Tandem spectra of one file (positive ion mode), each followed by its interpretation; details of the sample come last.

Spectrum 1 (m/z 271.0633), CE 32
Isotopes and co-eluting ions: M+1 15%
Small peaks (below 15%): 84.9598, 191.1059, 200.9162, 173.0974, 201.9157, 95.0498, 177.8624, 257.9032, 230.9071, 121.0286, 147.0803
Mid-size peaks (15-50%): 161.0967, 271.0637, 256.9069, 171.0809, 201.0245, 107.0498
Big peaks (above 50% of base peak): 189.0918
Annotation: Mass differences fit SO3 to 191.1059. Ranked ion formulas (unconfirmed): C12H15O5S+ (score 0.63, explains 48%). Top candidate: [M+H]+ of C12H14O5S. Under C12H15O5S+: fragment formulas: 191.1059 C12H15O2+, 189.0918 C12H13O2+, 171.0809 C12H11O+, 161.0967 C11H13O+, 147.0803 C10H11O+, 121.0286 C7H5O2+, 107.0498 C7H7O+, 95.0498 C6H7O+. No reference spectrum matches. RT = 527 s

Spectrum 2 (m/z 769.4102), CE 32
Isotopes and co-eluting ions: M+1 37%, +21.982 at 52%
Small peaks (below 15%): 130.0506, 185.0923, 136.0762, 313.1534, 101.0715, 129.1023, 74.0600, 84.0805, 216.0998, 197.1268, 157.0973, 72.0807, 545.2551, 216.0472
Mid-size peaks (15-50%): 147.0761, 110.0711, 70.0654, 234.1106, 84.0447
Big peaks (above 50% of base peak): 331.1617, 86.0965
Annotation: Small ions: 157.0973 C7H13N2O2+, 147.0761 C5H11N2O3+, 136.0762 C8H10NO+, 130.0506 C5H8NO3+, 129.1023 C6H13N2O+, 110.0711 C5H8N3+, 101.0715 C4H9N2O+, 86.0965 C5H12N+, 84.0805 C5H10N+, 84.0447 C4H6NO+, 74.0600 C3H8NO+, 72.0807 C4H10N+, 70.0654 C4H8N+. Often a marker: 110.0711 (histidine immonium), 86.0965 (leucine or isoleucine immonium), 84.0447 (glutamate or glutamine fragment); isomers are possible. No formula scored well. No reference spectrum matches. RT = 529 s

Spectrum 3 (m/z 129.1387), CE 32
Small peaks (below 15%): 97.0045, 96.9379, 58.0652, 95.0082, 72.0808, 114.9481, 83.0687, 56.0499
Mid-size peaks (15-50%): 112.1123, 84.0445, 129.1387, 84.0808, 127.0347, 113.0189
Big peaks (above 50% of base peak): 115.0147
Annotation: Composition C7H17N2+; not identified further. May be an in-source fragment. Some main peaks are unassigned, so the spectrum may be mixed. The spectrum may be mixed. RT = 518 s

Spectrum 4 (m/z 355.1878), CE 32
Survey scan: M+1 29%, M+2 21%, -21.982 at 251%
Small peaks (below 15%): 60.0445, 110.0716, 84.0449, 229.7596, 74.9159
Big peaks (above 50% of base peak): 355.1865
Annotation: Composition C20H28NaO4+; not identified further. This ion alone may not settle the call. RT = 527 s

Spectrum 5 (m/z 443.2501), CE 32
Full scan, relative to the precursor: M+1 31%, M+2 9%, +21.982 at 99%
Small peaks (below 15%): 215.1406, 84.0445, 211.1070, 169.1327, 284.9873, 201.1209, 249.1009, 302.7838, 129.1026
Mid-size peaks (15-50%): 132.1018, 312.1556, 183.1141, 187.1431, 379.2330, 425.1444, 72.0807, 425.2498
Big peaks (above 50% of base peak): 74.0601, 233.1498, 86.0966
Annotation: Best ion formula, uncertain: C20H35N4O7+. Confidence 0.89. RT = 520 s.
Assigned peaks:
- 379.2330 C19H31N4O4+ (loss of CH2O2 + H2O)
- 312.1556 C14H22N3O5+ (loss of C6H13NO2)
- 233.1498 C10H21N2O4+
- 211.1070 C10H15N2O3+
- 132.1018 C6H14NO2+
- 129.1026 C6H13N2O+
- 86.0966 C5H12N+
- 84.0445 C4H6NO+
- 74.0601 C3H8NO+
- 72.0807 C4H10N+

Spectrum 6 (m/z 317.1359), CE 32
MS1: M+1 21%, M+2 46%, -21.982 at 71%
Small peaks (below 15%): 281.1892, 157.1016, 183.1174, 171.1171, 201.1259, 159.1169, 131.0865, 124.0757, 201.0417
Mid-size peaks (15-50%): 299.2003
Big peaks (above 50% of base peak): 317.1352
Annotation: Small ions: 171.1171 C13H15+, 159.1169 C12H15+, 157.1016 C12H13+, 124.0757 C7H10NO+. No formula scored well. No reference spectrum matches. RT = 527 s

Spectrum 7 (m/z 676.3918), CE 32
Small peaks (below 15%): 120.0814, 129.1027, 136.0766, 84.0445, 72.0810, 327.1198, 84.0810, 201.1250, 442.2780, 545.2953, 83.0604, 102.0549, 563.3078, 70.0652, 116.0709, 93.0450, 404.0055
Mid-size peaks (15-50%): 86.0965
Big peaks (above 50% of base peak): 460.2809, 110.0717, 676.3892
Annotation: Small ions: 129.1027 C6H13N2O+, 120.0814 C8H10N+, 110.0717 C5H8N3+, 86.0965 C5H12N+, 84.0810 C5H10N+, 84.0445 C4H6NO+, 83.0604 C4H7N2+, 72.0810 C4H10N+. Often a marker: 110.0717 (histidine immonium), 86.0965 (leucine or isoleucine immonium); isomers are possible. Ranked ion formulas (unconfirmed): C34H54N5O9+ (score 0.13, explains 89%). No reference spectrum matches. The spectrum may be mixed. RT = 524 s

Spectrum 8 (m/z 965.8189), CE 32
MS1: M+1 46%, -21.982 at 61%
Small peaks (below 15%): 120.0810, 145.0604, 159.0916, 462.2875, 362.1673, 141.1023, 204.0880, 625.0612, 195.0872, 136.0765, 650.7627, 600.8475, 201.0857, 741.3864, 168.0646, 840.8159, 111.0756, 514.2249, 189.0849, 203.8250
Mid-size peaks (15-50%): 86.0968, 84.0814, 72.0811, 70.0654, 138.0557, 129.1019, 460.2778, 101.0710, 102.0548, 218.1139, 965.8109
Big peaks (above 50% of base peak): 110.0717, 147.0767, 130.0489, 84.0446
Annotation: Small ions: 159.0916 C10H11N2+, 147.0767 C5H11N2O3+, 145.0604 C5H9N2O3+, 141.1023 C7H13N2O+, 129.1019 C6H13N2O+, 120.0810 C8H10N+, 110.0717 C5H8N3+, 102.0548 C4H8NO2+, 101.0710 C4H9N2O+, 86.0968 C5H12N+, 84.0814 C5H10N+, 84.0446 C4H6NO+, 72.0811 C4H10N+, 70.0654 C4H8N+. Often a marker: 110.0717 (histidine immonium), 86.0968 (leucine or isoleucine immonium), 84.0814 (lysine or pipecolate immonium); isomers are possible. No formula scored well. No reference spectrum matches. RT = 535 s

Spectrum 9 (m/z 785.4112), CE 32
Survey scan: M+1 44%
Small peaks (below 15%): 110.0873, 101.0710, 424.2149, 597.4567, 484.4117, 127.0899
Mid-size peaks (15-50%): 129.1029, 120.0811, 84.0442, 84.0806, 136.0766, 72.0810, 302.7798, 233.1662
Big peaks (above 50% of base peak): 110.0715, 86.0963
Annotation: Small ions: 129.1029 C6H13N2O+, 120.0811 C8H10N+, 110.0715 C5H8N3+, 101.0710 C4H9N2O+, 86.0963 C5H12N+, 84.0806 C5H10N+, 84.0442 C4H6NO+, 72.0810 C4H10N+. Often a marker: 120.0811 (phenylalanine immonium), 110.0715 (histidine immonium), 86.0963 (leucine or isoleucine immonium); isomers are possible. No formula scored well. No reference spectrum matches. RT = 522 s

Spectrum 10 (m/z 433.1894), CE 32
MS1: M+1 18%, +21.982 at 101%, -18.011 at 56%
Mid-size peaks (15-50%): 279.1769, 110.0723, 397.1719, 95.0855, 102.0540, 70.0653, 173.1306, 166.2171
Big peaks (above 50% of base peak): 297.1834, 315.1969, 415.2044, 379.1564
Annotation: Small ions: 95.0855 C7H11+, 70.0653 C4H8N+. Often a marker: 70.0653 (proline immonium); isomers are possible. No formula scored well. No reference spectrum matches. RT = 519 s

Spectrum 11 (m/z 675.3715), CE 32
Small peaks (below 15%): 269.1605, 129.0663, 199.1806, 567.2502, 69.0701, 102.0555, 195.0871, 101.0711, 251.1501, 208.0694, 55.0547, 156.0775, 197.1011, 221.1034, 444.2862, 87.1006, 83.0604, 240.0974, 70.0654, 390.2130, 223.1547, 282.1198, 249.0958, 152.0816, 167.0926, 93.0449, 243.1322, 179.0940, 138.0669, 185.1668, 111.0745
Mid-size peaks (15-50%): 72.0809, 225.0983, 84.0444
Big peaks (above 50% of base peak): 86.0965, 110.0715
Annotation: Small ions: 129.0663 C5H9N2O2+, 110.0715 C5H8N3+, 102.0555 C4H8NO2+, 101.0711 C4H9N2O+, 86.0965 C5H12N+, 84.0444 C4H6NO+, 72.0809 C4H10N+, 69.0701 C5H9+. Often a marker: 110.0715 (histidine immonium), 86.0965 (leucine or isoleucine immonium), 84.0444 (glutamate or glutamine fragment); isomers are possible. No formula scored well. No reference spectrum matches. The spectrum may be mixed. RT = 528 s

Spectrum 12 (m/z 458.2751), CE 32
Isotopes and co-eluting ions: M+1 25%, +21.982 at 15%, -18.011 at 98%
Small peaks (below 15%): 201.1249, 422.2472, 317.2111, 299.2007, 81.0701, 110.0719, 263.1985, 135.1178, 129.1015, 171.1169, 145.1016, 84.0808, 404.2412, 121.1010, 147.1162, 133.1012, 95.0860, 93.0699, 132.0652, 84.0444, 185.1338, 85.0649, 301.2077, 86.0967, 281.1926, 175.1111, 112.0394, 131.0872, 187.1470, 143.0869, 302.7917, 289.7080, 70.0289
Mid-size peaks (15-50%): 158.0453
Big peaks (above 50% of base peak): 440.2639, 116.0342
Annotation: Best ion formula, uncertain: C23H40NO8+. Confidence 0.86. RT = 519 s.
Assigned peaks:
- 440.2639 C23H38NO7+ (loss of H2O)
- 317.2111 C20H29O3+ (loss of C3H11NO5)
- 299.2007 C20H27O2+ (loss of C3H13NO6)
- 175.1111 C12H15O+
- 171.1169 C13H15+
- 158.0453 C6H8NO4+
- 147.1162 C11H15+
- 145.1016 C11H13+
- 135.1178 C10H15+
- 133.1012 C10H13+
- 132.0652 C5H10NO3+
- 121.1010 C9H13+
- 116.0342 C4H6NO3+
- 112.0394 C5H6NO2+
- 95.0860 C7H11+
- 93.0699 C7H9+
- 86.0967 C5H12N+
- 85.0649 C5H9O+
- 84.0808 C5H10N+
- 84.0444 C4H6NO+
- 81.0701 C6H9+
- 70.0289 C3H4NO+

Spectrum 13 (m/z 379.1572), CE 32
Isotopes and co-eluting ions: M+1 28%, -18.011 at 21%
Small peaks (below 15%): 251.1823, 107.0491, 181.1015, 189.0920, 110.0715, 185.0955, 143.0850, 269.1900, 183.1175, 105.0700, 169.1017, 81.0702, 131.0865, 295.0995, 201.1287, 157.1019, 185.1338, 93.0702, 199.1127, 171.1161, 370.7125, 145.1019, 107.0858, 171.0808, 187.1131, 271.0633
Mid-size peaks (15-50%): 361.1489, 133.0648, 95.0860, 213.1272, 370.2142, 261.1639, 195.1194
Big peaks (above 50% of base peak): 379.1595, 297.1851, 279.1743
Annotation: Small ions: 169.1017 C13H13+, 157.1019 C12H13+, 145.1019 C11H13+, 110.0715 C5H8N3+, 107.0858 C8H11+, 107.0491 C7H7O+, 105.0700 C8H9+, 95.0860 C7H11+, 93.0702 C7H9+, 81.0702 C6H9+. Ranked ion formulas (unconfirmed): C20H25ClFN2O2+ (score 0.25, explains 70%). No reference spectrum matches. RT = 525 s

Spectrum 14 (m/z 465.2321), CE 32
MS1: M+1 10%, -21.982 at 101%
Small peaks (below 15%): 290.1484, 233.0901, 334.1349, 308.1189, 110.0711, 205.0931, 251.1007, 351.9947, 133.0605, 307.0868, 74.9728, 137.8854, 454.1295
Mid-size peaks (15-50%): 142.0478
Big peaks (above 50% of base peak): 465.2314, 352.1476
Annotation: Best ion formula, uncertain: C20H34N4NaO7+. This ion alone may not settle the call. Confidence 0.87. RT = 520 s.
Assigned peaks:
- 465.2314 precursor
- 352.1476 C14H23N3NaO6+ (loss of C6H11NO)
- 290.1484 C13H21N3NaO3+ (loss of C7H13NO4)
- 251.1007 C10H16N2NaO4+
- 233.0901 C10H14N2NaO3+
- 205.0931 C6H13N4O4+
- 142.0478 C4H9NNaO3+
- 133.0605 C4H9N2O3+
- 110.0711 C5H8N3+

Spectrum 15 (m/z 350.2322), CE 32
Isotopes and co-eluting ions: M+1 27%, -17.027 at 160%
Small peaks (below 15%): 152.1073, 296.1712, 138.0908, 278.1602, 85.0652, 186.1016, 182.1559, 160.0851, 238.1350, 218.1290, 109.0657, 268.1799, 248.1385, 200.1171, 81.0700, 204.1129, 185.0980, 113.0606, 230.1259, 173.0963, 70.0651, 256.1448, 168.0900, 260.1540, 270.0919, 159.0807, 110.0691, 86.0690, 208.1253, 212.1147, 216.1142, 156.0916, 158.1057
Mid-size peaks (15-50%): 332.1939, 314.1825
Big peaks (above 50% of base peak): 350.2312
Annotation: Composition C20H32NO4+; not identified further. A better scan would help confirm this. RT = 532 s

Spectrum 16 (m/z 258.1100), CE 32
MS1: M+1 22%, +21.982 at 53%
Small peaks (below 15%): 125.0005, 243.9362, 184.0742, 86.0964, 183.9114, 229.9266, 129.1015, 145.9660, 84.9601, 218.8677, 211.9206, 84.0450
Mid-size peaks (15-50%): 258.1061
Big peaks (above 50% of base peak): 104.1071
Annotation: Ranked ion formulas (unconfirmed): C8H21NO6P+ (score 0.56, explains 48%). Under C8H21NO6P+: fragments: 184.0742 C5H15NO4P+, 125.0005 C2H6O4P+, 104.1071 C5H14NO+, 86.0964 C5H12N+. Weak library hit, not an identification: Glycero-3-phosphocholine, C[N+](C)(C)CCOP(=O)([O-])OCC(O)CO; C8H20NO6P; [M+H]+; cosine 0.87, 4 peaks. RT = 522 s

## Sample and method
Species: Homo sapiens
Acquired on: Thermo Q Exactive HF-X Orbitrap
Birth outcome: Live birth
Material: seminal plasma
Clinical group: normal semen quality
Sample: chromatography: Reversed phase; Acquity UPLC HSS T3 C18 (100 x 2.1mm, 1.8um); seminal quality: NSQ
Study: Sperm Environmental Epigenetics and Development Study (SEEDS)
